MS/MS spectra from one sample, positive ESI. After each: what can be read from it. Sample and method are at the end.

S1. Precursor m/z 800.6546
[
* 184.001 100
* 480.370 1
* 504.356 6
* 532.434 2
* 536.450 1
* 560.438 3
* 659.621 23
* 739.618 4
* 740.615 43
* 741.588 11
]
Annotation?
Ion formula probably C46H91NO7P+. Observed at 24.0 min.
Assigned peaks: m/z 184.001 C3H7NO6P+

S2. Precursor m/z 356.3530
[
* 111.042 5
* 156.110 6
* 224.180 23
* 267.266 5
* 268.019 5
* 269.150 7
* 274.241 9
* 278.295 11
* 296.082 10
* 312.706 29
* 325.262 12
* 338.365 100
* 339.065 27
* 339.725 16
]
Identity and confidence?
Ion formula probably C22H46NO2+. Some main peaks are unassigned, so the spectrum may be mixed. Observed at 24.0 min.

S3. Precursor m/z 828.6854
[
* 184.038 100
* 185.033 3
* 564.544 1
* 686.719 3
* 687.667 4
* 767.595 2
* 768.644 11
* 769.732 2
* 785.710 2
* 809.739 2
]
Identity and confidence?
Likely formula C48H94NO7P ([M+H]+, ion C48H95NO7P+). This scan alone may not settle the call. (p = 0.76). Observed at 24.1 min.
Assigned peaks: m/z 687.667 C46H87O3+ loss of C2H8NO4P; m/z 184.038 C4H11NO5P+

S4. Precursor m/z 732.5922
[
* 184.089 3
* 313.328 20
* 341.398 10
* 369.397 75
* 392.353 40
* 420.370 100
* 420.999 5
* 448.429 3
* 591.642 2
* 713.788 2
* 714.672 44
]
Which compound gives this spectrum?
Ion formula probably C41H83NO7P+. Observed at 24.1 min.

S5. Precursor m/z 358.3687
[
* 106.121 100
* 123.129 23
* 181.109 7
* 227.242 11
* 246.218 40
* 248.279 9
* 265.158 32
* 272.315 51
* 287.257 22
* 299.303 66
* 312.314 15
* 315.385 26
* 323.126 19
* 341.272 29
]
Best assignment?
Ion formula probably C22H48NO2+. Observed at 24.1 min.

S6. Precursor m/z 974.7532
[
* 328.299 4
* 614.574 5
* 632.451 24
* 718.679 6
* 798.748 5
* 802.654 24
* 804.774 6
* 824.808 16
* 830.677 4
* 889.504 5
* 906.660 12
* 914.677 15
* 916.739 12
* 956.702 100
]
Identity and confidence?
Ion formula probably C54H104NO13+. This scan alone may not settle the call. Observed at 24.2 min.

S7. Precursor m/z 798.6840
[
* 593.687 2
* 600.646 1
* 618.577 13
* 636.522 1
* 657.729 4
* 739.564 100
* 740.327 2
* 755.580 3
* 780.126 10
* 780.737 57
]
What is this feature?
Ion formula probably C47H92NO8+. This scan alone may not settle the call. Some main peaks are unassigned, so the spectrum may be mixed. Observed at 24.2 min.

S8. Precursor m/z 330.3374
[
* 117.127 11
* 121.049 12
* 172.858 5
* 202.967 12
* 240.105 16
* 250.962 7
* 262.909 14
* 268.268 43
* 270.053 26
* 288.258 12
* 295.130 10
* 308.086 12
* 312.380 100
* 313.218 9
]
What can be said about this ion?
Ion formula probably C20H44NO2+. Some main peaks are unassigned, so the spectrum may be mixed. Observed at 24.2 min.

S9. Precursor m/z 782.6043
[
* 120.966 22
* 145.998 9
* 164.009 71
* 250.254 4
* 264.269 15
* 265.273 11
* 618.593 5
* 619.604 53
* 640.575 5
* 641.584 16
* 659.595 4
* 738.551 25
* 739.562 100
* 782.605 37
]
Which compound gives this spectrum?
Tentatively the lipid PE O-38:1 (C43H86NO7P, [M+Na]+). (p = 0.89). Observed at 24.3 min.
Assigned peaks: m/z 782.605 precursor; m/z 739.562 C41H81NaO7P+ loss of C2H5N; m/z 659.595 C41H80NaO4+ loss of C2H6NO3P; m/z 641.584 C41H78NaO3+ loss of C2H8NO4P; m/z 264.269 C18H34N+; m/z 164.009 C2H8NNaO4P+; m/z 145.998 C2H6NNaO3P+

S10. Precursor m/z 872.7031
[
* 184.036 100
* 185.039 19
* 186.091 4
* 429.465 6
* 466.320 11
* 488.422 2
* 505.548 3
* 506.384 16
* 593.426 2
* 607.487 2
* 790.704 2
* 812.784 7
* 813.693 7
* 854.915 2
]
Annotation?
Tentatively the lipid PC 42:2 (C50H96NO8P, [M+H]+). What was isolated is the M+2 isotope of that ion. (p = 0.54). Observed at 24.3 min.

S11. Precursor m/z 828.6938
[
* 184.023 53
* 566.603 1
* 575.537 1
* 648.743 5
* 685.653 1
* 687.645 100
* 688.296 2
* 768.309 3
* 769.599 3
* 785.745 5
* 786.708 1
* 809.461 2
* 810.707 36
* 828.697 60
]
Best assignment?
Ion formula probably C48H94NO9+. This scan alone may not settle the call. Observed at 24.4 min.

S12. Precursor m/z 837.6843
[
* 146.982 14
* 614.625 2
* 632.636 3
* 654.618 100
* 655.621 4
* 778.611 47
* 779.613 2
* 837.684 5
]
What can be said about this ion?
Likely the lipid SM 42:1;O2 (C47H95N2O6P, [M+Na]+). (p = 0.83). Observed at 24.4 min.
Assigned peaks: m/z 837.684 precursor; m/z 778.611 C44H86NNaO6P+ loss of C3H9N; m/z 654.618 C42H81NNaO2+ loss of C5H14NO4P; m/z 146.982 C2H5NaO4P+

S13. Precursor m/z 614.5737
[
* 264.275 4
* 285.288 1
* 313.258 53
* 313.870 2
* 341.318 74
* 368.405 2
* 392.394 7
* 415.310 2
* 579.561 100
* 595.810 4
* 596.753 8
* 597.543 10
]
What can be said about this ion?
Likely formula C37H75NO5 ([M+H]+, ion C37H76NO5+). Observed at 24.4 min.

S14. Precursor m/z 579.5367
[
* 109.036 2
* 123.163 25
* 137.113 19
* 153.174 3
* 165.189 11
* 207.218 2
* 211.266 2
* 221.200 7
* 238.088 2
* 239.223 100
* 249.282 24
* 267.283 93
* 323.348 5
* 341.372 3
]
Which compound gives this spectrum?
Ion formula C37H71O4+; adduct and structure open. This scan alone may not settle the call. Some main peaks are unassigned, so the spectrum may be mixed. Observed at 24.4 min.

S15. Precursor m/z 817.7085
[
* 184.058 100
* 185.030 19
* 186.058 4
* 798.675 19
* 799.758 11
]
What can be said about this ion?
Ion formula probably C47H96N2O6P+. What was isolated is the M+2 isotope of that ion. Observed at 24.4 min.

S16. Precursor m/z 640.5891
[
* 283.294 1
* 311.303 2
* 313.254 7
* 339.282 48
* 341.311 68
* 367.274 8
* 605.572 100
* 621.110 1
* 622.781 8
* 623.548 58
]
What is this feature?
Ion formula C39H78NO5+; adduct and structure open. Observed at 24.5 min.

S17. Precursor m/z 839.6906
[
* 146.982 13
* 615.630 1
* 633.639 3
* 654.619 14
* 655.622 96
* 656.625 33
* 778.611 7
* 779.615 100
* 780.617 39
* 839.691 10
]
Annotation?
Ion formula probably C47H95N2NaO6P+. What was isolated is the M+2 isotope of that ion. (p = 0.60). Observed at 24.5 min.

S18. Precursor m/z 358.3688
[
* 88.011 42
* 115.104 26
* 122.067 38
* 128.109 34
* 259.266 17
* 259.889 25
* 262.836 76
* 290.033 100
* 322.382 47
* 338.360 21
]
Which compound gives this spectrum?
Ion formula probably C22H48NO2+. Observed at 24.5 min.

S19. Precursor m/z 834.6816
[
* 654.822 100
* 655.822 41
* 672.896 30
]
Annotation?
Ion formula C48H93NNaO8+; adduct and structure open. This ion alone may not settle the call. Observed at 24.6 min.

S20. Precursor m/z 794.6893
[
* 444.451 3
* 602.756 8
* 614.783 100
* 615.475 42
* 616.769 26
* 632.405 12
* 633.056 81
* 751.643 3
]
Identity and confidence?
Ion formula C48H92NO7+; adduct and structure open. This scan alone may not settle the call. Some main peaks are unassigned, so the spectrum may be mixed. Observed at 24.6 min.

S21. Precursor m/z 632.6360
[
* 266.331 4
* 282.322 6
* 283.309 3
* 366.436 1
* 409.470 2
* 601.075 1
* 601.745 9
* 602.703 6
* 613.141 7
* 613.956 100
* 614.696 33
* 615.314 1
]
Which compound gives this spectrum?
Ion formula C42H82NO2+; adduct and structure open. This scan alone may not settle the call. Some main peaks are unassigned, so the spectrum may be mixed. Observed at 24.6 min.

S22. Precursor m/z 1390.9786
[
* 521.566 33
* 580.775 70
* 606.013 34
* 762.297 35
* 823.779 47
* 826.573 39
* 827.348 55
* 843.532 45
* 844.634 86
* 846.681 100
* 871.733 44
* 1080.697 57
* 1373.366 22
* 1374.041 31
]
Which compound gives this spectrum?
Ion formula probably C75H142NO17P2+. This scan alone may not settle the call. Some main peaks are unassigned, so the spectrum may be mixed. Observed at 24.7 min.

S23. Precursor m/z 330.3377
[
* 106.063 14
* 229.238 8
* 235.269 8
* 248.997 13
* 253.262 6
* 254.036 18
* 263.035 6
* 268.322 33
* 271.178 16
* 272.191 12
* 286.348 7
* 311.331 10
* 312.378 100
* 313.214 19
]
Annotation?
Ion formula probably C20H44NO2+. Some main peaks are unassigned, so the spectrum may be mixed. Observed at 24.7 min.

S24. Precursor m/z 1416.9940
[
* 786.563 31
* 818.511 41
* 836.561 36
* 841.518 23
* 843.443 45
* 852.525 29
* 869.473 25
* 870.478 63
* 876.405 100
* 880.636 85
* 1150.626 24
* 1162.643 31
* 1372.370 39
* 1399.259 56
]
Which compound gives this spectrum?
Ion formula probably C77H144NO17P2+. This scan alone may not settle the call. Some main peaks are unassigned, so the spectrum may be mixed. Observed at 24.7 min.

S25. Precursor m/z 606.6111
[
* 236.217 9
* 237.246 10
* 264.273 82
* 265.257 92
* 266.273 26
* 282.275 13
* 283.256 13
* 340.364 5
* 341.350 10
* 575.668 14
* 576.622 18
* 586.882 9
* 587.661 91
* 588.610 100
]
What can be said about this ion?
Ion formula probably C40H78NO2+. What was isolated is the M+2 isotope of that ion. Observed at 24.7 min.

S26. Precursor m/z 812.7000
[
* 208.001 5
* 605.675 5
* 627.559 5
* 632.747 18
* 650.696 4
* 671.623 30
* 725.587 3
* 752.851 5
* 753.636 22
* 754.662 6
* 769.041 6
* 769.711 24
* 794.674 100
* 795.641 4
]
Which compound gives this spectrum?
Ion formula probably C48H94NO8+. Some main peaks are unassigned, so the spectrum may be mixed. Observed at 24.7 min.

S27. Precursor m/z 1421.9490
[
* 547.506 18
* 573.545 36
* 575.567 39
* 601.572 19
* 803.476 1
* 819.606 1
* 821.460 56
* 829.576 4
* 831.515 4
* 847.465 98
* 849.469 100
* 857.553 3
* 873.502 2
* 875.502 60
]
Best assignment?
Ion formula probably C77H140NaO17P2+. This ion alone may not settle the call. Some main peaks are unassigned, so the spectrum may be mixed. Observed at 24.8 min.

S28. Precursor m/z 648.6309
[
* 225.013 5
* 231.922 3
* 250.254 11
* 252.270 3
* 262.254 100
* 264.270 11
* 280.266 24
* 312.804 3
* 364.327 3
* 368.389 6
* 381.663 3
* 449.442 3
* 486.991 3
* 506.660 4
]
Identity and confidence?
Likely formula C42H81NO3 ([M+H]+, ion C42H82NO3+). This scan alone may not settle the call. (p = 0.93). Observed at 24.8 min.
Assigned peaks: m/z 368.389 C24H50NO+; m/z 264.270 C18H34N+; m/z 262.254 C18H32N+; m/z 250.254 C17H32N+

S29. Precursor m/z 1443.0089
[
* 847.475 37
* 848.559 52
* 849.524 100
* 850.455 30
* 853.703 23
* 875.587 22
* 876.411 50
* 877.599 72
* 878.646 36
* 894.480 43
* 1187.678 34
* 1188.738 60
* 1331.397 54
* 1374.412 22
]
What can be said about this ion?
Ion formula probably C79H146NO17P2+. Some main peaks are unassigned, so the spectrum may be mixed. Observed at 24.8 min.

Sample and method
Sample origin: Homo sapiens
MS platform: LTQ Orbitrap Velos
Time: 48 h
Strain: HEK293T
Material: cells
Title: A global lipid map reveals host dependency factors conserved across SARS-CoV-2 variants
